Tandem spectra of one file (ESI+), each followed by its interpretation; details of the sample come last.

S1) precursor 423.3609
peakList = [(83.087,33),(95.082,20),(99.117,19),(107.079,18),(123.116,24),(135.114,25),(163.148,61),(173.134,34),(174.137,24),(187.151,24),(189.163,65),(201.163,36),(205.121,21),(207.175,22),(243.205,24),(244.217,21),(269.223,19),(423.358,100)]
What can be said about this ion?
Low-mass fragments fit 163.148 C12H19+, 123.116 C9H15+, 99.117 C7H15+. Candidate ion formulas, none certain: C30H47O+ 0.17. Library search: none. Eluted at 11.4 min.

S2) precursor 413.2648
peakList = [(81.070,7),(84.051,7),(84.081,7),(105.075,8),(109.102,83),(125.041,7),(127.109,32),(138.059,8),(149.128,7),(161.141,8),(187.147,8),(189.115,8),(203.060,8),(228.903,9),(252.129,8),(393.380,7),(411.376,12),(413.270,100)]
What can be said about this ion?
Low-mass fragments fit 149.128 C6H17N2O2+, 84.081 C5H10N+, 81.070 C6H9+. No confident formula. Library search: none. Eluted at 11.4 min.

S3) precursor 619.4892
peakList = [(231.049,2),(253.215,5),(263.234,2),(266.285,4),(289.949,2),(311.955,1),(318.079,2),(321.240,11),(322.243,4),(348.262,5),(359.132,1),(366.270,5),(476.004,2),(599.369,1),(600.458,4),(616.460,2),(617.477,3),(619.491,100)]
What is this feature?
Ion formula probably C36H68NaO6+. Another ion of the same compound would help confirm this. Eluted at 11.4 min.

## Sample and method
Source: Mus musculus
MS platform: Bruker impact HD (Q-TOF)
Material: feces
Time: embryonic day 17.5
Data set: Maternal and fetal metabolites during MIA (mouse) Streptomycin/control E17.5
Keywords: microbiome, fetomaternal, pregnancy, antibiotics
